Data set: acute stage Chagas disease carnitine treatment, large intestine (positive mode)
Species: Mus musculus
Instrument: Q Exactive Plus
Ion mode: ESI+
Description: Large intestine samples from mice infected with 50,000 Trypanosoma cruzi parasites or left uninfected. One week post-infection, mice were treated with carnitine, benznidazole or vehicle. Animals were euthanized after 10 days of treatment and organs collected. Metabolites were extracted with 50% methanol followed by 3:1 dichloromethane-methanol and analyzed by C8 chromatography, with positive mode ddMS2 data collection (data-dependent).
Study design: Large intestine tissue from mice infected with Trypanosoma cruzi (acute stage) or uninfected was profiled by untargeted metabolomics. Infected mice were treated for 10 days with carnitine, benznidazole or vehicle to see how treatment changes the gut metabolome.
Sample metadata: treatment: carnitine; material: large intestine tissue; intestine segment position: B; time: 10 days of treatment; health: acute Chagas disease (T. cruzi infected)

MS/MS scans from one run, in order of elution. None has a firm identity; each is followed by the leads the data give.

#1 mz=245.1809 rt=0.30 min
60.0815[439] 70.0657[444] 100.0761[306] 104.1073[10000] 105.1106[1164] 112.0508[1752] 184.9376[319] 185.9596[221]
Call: Unknown.

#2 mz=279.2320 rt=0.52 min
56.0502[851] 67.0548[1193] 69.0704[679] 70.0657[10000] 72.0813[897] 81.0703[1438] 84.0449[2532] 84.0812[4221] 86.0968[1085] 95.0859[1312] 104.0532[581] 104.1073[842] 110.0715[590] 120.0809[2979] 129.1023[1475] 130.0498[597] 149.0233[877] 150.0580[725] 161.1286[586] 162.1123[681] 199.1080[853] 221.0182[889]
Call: Small ions: 95.0859 C7H11+, 86.0968 C5H12N+, 81.0703 C6H9+, 72.0813 C4H10N+, 70.0657 C4H8N+, 69.0704 C5H9+, 67.0548 C5H7+, 56.0502 C3H6N+. Often a marker: 70.0657 (proline immonium); isomers are possible.

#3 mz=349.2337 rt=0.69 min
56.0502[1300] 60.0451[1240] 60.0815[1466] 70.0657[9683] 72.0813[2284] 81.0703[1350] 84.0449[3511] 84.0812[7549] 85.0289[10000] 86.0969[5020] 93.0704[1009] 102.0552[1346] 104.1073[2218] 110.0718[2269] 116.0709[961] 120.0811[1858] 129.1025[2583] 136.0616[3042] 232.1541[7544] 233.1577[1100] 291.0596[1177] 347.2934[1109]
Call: Small ions: 120.0811 C8H10N+, 116.0709 C5H10NO2+, 104.1073 C5H14NO+, 102.0552 C4H8NO2+, 93.0704 C7H9+, 86.0969 C5H12N+, 85.0289 C4H5O2+, 84.0812 C5H10N+, 84.0449 C4H6NO+, 81.0703 C6H9+, 72.0813 C4H10N+, 70.0657 C4H8N+, 60.0815 C3H10N+, 60.0451 C2H6NO+, 56.0502 C3H6N+. Often a marker: 120.0811 (phenylalanine immonium), 104.1073 (choline), 86.0969 (leucine or isoleucine immonium); isomers are possible. Ranked ion formulas (unconfirmed): C16H33N2O6+, score 0.48.

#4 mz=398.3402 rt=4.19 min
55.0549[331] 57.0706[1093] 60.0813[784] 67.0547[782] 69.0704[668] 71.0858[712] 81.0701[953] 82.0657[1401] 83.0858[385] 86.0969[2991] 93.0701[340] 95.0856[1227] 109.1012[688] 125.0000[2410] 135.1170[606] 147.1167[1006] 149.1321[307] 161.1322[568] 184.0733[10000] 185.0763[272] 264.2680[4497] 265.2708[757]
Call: Small ions: 161.1322 C12H17+, 147.1167 C11H15+, 135.1170 C10H15+, 109.1012 C8H13+, 95.0856 C7H11+, 86.0969 C5H12N+, 82.0657 C5H8N+, 81.0701 C6H9+, 71.0858 C5H11+, 69.0704 C5H9+, 67.0547 C5H7+, 60.0813 C3H10N+, 57.0706 C4H9+.

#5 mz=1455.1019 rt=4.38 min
104.1073[212] 121.1011[203] 124.9999[1921][C2H6O4P+] 184.0733[10000][C5H15NO4P+] 185.0768[778] 186.0777[204] 339.2889[1064][C21H39O3+] 340.2924[262] 361.2732[948][C23H37O3+] 362.2764[280] 364.2599[502] 392.2917[640][C20H43NO4P+] 563.5375[287] 611.5385[229] 613.5550[662] 614.5561[220] 720.5685[345] 734.5691[826] 735.5711[394]
Call: Best ion formula, uncertain: C79H158NO17P2+.

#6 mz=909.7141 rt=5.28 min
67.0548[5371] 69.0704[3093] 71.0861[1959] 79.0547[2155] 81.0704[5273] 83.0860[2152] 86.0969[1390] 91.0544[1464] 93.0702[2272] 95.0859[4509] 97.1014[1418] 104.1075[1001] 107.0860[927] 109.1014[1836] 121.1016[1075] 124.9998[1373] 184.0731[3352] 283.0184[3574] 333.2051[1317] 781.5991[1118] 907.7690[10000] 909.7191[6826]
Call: Small ions: 121.1016 C9H13+, 109.1014 C8H13+, 107.0860 C8H11+, 104.1075 C5H14NO+, 97.1014 C7H13+, 95.0859 C7H11+, 93.0702 C7H9+, 91.0544 C7H7+, 86.0969 C5H12N+, 83.0860 C6H11+, 81.0704 C6H9+, 79.0547 C6H7+, 71.0861 C5H11+, 69.0704 C5H9+, 67.0548 C5H7+.

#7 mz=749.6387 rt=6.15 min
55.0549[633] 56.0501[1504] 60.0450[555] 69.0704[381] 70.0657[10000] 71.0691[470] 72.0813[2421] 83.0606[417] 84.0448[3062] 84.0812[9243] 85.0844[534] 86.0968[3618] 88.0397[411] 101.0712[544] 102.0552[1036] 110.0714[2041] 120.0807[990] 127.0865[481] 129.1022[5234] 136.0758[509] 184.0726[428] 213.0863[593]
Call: Small ions: 120.0807 C8H10N+, 110.0714 C5H8N3+, 102.0552 C4H8NO2+, 101.0712 C4H9N2O+, 86.0968 C5H12N+, 84.0812 C5H10N+, 84.0448 C4H6NO+, 72.0813 C4H10N+, 70.0657 C4H8N+, 60.0450 C2H6NO+, 56.0501 C3H6N+, 55.0549 C4H7+. Often a marker: 110.0714 (histidine immonium), 84.0812 (lysine or pipecolate immonium), 84.0448 (glutamate or glutamine fragment); isomers are possible.

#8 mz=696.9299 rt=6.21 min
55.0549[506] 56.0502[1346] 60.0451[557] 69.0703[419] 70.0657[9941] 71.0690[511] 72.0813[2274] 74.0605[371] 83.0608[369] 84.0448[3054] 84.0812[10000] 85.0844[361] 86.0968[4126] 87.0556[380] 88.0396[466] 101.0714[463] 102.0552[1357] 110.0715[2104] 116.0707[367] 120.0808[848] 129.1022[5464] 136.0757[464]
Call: Small ions: 120.0808 C8H10N+, 110.0715 C5H8N3+, 102.0552 C4H8NO2+, 86.0968 C5H12N+, 84.0812 C5H10N+, 84.0448 C4H6NO+, 72.0813 C4H10N+, 70.0657 C4H8N+, 60.0451 C2H6NO+, 56.0502 C3H6N+, 55.0549 C4H7+. Often a marker: 110.0715 (histidine immonium), 86.0968 (leucine or isoleucine immonium), 84.0812 (lysine or pipecolate immonium); isomers are possible.
